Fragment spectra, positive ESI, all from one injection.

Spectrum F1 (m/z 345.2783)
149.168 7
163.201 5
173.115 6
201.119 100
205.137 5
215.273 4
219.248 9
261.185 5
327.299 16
The ion is C23H37O2+. A better scan would help confirm this. Much of the strong signal is not assigned to this ion. It comes off at 1758 s.

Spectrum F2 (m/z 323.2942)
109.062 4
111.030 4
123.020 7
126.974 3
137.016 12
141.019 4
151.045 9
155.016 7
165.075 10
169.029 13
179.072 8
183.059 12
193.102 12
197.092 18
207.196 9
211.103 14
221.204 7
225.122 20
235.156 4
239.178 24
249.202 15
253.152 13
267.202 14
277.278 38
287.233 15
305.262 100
The ion is C21H39O2+. A better scan would help confirm this. Much of the strong signal is not assigned to this ion. It comes off at 1736 s.

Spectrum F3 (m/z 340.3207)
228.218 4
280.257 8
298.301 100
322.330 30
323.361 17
The ion is C21H42NO2+. A better scan would help confirm this. Much of the strong signal is not assigned to this ion. It comes off at 1703 s.

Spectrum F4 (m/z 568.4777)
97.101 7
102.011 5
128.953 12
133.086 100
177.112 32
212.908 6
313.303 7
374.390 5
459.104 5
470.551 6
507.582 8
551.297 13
Likely formula C30H62O8 ([M+NH4]+, ion C30H66NO8+). It comes off at 1706 s.
Fragment ions: 97.101 C7H13+
Structure candidates for C30H62O8 [M+NH4]+, most likely first: CCCCCCCCCCCCCCCCOCCOCCOCCOCCOCCOCCOCCO, p=0.44; CCCCCCCCOCCOCCOCCOCCOCCOCCOCCOCCCCCCCC, p=0.04; CCCCCCCCCCCCCOCC(C)OCC(C)OCC(C)OCCOCCOCCOCCO, p=0.03; other, p=0.49

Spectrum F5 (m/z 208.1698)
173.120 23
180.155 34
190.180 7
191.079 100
The ion is C13H22NO+. A better scan would help confirm this. Much of the strong signal is not assigned to this ion. It comes off at 1729 s.

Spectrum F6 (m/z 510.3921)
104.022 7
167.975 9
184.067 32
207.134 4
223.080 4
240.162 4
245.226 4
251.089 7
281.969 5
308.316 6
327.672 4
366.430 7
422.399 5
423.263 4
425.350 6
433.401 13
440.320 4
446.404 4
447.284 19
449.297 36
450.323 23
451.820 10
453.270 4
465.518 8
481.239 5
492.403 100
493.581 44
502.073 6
The ion is C26H57NO6P+. A better scan would help confirm this. Much of the strong signal is not assigned to this ion. It comes off at 1731 s.

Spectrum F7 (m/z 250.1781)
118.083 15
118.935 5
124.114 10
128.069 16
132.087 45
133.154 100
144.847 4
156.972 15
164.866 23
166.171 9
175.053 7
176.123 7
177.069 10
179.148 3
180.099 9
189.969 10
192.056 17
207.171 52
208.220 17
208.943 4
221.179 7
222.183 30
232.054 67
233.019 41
The ion is C13H25NNaO2+. This ion alone may not settle the call. It comes off at 1716 s.

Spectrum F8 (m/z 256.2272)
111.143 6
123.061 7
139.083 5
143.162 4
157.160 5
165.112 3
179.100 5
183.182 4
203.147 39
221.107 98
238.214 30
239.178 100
Tentative composition C15H30NO2+. Much of the strong signal is not assigned to this ion. It comes off at 1697 s.

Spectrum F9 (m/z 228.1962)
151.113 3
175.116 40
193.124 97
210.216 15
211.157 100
The ion is C13H26NO2+. A better scan would help confirm this. Much of the strong signal is not assigned to this ion. It comes off at 1704 s.

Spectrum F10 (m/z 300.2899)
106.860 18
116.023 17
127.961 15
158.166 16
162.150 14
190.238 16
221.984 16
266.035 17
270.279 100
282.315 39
The ion is C18H38NO2+. It comes off at 1729 s.

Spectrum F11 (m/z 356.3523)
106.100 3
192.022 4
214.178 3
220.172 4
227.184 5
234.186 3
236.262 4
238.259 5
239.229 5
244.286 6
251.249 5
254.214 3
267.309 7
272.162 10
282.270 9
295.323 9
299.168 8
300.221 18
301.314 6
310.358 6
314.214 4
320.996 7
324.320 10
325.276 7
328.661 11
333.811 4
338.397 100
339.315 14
Tentative composition C22H46NO2+. Much of the strong signal is not assigned to this ion. It comes off at 1698 s.

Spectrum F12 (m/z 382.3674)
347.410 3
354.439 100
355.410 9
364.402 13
Tentative composition C24H48NO2+. Much of the strong signal is not assigned to this ion. It comes off at 1750 s.

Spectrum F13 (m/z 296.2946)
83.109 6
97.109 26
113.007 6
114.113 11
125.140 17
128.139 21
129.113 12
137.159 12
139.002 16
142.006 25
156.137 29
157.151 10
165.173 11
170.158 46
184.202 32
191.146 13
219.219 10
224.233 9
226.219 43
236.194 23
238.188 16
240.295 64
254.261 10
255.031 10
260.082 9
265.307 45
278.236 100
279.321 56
Tentative composition C19H38NO+. A better scan would help confirm this. Much of the strong signal is not assigned to this ion. It comes off at 1749 s.

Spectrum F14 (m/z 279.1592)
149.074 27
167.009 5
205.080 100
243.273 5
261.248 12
The ion is C16H23O4+. A better scan would help confirm this. Much of the strong signal is not assigned to this ion. It comes off at 1747 s.

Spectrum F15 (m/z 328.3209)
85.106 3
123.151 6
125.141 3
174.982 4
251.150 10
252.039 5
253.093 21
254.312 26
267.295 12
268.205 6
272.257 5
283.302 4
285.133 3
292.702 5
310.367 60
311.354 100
Tentative composition C20H42NO2+. Much of the strong signal is not assigned to this ion. It comes off at 1700 s.

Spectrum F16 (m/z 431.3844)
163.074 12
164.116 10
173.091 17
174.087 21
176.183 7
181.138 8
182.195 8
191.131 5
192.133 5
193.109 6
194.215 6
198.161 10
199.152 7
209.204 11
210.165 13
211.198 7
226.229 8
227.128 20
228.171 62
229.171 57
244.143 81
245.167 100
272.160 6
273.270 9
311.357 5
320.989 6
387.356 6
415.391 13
Fragments with one fitting formula: 174.087 C6H12N3O3+, 173.091 C7H13N2O3+. No confident formula. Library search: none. It comes off at 1713 s.

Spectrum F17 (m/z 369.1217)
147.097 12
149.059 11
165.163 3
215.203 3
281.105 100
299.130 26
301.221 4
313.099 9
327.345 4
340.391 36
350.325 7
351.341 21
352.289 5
Likely siloxane background ion. A better scan would help confirm this. It comes off at 1756 s.

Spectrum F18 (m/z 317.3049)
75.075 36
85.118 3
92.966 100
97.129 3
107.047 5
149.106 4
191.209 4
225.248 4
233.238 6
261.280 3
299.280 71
Tentative composition C19H41O3+. Much of the strong signal is not assigned to this ion. It comes off at 1745 s.

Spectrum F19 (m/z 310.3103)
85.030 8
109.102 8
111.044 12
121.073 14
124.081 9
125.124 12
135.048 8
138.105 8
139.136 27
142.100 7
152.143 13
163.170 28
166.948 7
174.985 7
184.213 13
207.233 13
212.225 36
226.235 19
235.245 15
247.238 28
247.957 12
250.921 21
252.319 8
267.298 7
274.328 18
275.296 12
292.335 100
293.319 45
Tentative composition C20H40NO+. It comes off at 1728 s.

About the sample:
Species: Homo sapiens
MS platform: LTQ Orbitrap Velos
Material: primary lung fibroblasts
Treatment: mock infection (no virus)
Time: 36 h
Method: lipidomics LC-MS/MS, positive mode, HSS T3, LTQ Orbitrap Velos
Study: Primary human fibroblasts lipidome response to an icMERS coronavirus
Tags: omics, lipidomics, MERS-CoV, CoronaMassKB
